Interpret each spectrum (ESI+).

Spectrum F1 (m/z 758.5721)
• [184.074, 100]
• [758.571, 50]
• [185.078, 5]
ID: Tentatively the lipid PC 34:2 (C42H80NO8P, [M+H]+). Estimated probability 0.54. Retention 518 s.

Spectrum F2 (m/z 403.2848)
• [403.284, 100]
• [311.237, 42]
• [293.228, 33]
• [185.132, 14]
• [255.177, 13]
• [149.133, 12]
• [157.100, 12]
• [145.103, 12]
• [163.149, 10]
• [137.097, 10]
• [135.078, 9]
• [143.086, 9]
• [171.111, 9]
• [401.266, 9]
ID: Tentative composition C25H39O4+. Estimated probability 0.87. Retention 574 s.
Peaks:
- 403.284 = C25H39O4+ (precursor)
- 311.237 = C22H31O+
- 293.228 = C22H29+
- 185.132 = C14H17+
- 163.149 = C12H19+
- 157.100 = C12H13+
- 149.133 = C11H17+
- 143.086 = C11H11+
- 137.097 = C9H13O+

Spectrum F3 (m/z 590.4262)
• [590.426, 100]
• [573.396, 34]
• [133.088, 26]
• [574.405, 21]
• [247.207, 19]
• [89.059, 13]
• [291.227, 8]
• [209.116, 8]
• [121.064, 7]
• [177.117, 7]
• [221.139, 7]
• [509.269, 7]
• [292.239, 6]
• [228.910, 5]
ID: Tentative composition C31H60NO9+. Estimated probability 0.75. Retention 542 s.
Peaks:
- 590.426 = C31H60NO9+ (precursor)
- 573.396 = C31H57O9+
- 247.207 = C17H27O+
- 209.116 = C12H17O3+
- 121.064 = C8H9O+

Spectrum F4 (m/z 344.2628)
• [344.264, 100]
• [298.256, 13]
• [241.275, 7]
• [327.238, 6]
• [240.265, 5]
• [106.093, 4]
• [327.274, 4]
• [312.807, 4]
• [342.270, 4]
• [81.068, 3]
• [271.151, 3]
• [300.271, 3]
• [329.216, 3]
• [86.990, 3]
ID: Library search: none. Formula: undetermined. Losses from the precursor: CO2 to 300.271, CH2O2 to 298.256. Retention 557 s.

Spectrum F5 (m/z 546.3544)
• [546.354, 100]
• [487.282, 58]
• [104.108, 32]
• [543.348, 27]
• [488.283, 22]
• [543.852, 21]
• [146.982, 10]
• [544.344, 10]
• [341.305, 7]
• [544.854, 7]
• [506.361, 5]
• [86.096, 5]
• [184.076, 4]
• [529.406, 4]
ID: Probably LPC 18:0, C26H54NO7P, as [M+Na]+. Estimated probability 0.84. Retention 545 s.
Peaks:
- 546.354 = C26H54NNaO7P+ (precursor)
- 487.282 = C23H45NaO7P+
- 341.305 = C21H41O3+
- 184.076 = C12H10NO+
- 146.982 = C2H5NaO4P+
- 104.108 = C5H14NO+
- 86.096 = C5H12N+

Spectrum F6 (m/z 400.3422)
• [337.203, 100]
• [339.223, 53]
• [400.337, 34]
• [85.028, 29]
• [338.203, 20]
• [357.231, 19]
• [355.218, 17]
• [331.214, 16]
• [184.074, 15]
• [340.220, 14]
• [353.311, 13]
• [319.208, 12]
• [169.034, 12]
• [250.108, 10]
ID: Tentative composition C23H46NO4+. Much of the strong signal is not assigned to this ion. Retention 531 s.

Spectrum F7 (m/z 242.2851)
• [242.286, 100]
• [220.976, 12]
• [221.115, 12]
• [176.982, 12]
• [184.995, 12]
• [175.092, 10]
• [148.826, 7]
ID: Tentative composition C16H36N+. Retention 571 s.

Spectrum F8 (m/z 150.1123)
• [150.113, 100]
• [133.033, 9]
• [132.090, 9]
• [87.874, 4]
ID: Tentative composition C6H16NO3+. Retention 553 s.

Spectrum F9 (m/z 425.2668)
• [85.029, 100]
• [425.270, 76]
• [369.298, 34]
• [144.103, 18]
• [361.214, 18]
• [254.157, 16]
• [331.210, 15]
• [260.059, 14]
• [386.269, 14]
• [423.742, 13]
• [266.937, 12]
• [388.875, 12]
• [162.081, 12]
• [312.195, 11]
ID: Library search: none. Formula: undetermined. Small ions: 144.103 C7H14NO2+, 85.029 C4H5O2+. Retention 570 s.

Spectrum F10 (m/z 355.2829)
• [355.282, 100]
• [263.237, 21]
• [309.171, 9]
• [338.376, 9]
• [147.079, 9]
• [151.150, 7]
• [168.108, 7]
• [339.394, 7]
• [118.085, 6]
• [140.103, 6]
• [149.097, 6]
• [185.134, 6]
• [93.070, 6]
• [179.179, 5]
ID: Ion formula C21H39O4+; adduct and structure open. This scan alone may not settle the call. Retention 572 s.

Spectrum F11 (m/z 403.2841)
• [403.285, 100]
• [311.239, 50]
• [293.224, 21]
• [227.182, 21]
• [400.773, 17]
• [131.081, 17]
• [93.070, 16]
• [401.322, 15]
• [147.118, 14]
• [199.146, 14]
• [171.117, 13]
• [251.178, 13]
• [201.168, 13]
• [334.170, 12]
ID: Tentative composition C25H39O4+. Retention 572 s.

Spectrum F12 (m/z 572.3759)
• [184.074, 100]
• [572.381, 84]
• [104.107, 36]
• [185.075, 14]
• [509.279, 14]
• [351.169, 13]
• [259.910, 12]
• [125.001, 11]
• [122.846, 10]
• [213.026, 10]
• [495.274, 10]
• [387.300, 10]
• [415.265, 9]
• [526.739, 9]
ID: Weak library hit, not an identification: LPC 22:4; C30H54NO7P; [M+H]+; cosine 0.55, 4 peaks. Formula: undetermined. Small ions: 104.107 C5H14NO+. Retention 519 s.

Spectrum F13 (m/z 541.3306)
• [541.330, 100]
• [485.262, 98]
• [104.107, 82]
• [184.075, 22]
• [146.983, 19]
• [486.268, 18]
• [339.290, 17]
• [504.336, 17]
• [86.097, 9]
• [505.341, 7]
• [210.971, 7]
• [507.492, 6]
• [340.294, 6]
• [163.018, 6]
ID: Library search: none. Formula: undetermined. Small ions: 104.107 C5H14NO+, 86.097 C5H12N+. Retention 510 s.

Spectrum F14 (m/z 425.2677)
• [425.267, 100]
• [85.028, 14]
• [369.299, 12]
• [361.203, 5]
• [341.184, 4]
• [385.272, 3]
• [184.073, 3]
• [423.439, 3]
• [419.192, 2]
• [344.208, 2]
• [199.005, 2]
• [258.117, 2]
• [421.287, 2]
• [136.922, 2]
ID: Tentative composition C20H42O7P+. This scan alone may not settle the call. Retention 572 s.

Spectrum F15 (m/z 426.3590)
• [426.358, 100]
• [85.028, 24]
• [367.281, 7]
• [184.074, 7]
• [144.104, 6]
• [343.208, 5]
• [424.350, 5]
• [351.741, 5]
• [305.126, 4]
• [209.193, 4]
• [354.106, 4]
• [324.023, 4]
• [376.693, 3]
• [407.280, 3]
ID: Tentative composition C25H48NO4+. Retention 531 s.

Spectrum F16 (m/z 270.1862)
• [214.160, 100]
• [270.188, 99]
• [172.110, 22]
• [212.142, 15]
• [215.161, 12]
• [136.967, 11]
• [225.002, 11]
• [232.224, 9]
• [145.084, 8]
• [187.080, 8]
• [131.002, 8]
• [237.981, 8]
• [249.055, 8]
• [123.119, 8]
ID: Tentative composition C18H24NO+. Estimated probability 0.63. Retention 536 s.
Peaks:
- 270.188 = C18H24NO+ (precursor)
- 214.160 = C15H20N+
- 212.142 = C15H18N+

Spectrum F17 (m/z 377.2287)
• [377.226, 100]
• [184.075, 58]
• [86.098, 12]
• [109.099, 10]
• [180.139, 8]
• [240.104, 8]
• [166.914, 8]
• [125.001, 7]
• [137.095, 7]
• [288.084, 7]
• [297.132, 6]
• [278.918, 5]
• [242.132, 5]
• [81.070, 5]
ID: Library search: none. Formula: undetermined. Small ions: 86.098 C5H12N+, 81.070 C6H9+. Retention 512 s.

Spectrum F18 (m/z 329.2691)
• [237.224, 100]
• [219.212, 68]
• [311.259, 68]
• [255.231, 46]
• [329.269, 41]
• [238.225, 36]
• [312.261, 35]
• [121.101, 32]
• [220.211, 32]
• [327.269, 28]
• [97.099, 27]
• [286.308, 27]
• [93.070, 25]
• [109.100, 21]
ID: Ion formula C19H37O4+; adduct and structure open. Much of the strong signal is not assigned to this ion. Retention 563 s.

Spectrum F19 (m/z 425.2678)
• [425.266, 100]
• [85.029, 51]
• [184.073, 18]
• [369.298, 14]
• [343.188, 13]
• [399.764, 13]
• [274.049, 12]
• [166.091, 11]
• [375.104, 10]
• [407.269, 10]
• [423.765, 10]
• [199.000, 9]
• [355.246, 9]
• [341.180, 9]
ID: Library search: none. Formula: undetermined. Small ions: 85.029 C4H5O2+. Retention 569 s.

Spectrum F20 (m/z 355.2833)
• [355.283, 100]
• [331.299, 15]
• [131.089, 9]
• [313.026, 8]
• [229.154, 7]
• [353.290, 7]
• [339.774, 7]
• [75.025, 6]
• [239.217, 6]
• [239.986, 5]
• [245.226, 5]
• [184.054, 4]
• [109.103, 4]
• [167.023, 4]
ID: Ion formula C21H39O4+; adduct and structure open. This scan alone may not settle the call. Retention 570 s.

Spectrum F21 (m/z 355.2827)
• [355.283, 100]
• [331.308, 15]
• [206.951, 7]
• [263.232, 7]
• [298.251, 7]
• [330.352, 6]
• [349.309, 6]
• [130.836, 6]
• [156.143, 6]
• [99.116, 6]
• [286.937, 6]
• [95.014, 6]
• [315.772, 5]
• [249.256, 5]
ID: Ion formula C21H39O4+; adduct and structure open. This scan alone may not settle the call. Retention 571 s.

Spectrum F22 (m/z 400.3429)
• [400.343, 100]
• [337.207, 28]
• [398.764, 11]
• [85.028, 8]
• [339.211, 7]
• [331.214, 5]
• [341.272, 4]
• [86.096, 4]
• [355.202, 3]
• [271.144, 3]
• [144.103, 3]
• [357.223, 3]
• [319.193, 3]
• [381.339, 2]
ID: Tentative composition C23H46NO4+. Retention 529 s.

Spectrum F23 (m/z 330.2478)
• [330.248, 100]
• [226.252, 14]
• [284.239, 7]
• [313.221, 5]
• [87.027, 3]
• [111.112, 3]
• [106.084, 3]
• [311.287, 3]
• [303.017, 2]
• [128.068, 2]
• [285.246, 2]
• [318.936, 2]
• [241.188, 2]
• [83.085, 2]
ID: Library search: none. Formula candidates: C18H36NO2S+ 0.20. Losses from the precursor: NH3 to 313.221. Small ions: 83.085 C6H11+. Retention 526 s.

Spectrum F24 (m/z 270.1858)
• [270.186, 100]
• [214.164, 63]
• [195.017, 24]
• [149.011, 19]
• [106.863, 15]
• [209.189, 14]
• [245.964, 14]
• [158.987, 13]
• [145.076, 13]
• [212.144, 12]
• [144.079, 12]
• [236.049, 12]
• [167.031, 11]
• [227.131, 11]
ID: Tentative composition C18H24NO+. Much of the strong signal is not assigned to this ion. Retention 538 s.

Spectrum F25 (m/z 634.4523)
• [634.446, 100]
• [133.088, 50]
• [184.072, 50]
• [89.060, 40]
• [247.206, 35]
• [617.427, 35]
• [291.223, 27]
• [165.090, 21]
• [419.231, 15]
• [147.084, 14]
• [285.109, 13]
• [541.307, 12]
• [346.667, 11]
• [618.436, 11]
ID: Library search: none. Formula: undetermined. Losses from the precursor: NH3 to 617.427. Small ions: 89.060 C4H9O2+. Retention 544 s.

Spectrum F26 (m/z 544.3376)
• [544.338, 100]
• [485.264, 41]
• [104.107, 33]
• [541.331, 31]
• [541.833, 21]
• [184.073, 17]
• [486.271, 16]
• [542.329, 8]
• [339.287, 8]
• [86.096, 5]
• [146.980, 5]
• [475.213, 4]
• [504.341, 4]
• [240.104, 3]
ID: Ion C26H52NNaO7P+, likely [M+Na]+ of C26H52NO7P; structure open. Class: Glycerophospholipids. Estimated probability 0.94. Retention 511 s.
Peaks:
- 544.338 = C26H52NNaO7P+ (precursor)
- 485.264 = C23H43NaO7P+
- 104.107 = C5H14NO+
- 86.096 = C5H12N+

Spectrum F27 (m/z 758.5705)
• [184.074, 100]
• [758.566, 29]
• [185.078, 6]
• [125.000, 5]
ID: Tentatively the lipid PC 34:2 (C42H80NO8P, [M+H]+). Estimated probability 0.54. Retention 514 s.
Peaks:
- 758.566 = C42H81NO8P+ (precursor)
- 184.074 = C5H15NO4P+
- 125.000 = C2H6O4P+

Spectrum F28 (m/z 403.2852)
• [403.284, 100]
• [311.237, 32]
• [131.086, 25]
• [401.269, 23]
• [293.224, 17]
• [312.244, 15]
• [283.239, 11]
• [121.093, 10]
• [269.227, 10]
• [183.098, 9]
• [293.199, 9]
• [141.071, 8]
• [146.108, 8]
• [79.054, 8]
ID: Tentative composition C25H39O4+. Retention 575 s.

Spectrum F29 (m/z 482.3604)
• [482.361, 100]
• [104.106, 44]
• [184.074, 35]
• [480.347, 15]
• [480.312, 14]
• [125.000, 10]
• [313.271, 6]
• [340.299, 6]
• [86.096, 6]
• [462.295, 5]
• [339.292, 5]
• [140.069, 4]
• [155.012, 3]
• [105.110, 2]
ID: Probably LPC O-16:0, C24H52NO6P, as [M+H]+. This scan alone may not settle the call. Estimated probability 0.71. Retention 510 s.
Peaks:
- 482.361 = C24H53NO6P+ (precursor)
- 313.271 = C19H37O3+
- 125.000 = C2H6O4P+
- 104.106 = C5H14NO+
- 86.096 = C5H12N+

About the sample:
Source: Mus musculus
MS platform: Bruker impact HD (Q-TOF)
This injection: time: embryonic day 17.5; material: fetal liver
Study: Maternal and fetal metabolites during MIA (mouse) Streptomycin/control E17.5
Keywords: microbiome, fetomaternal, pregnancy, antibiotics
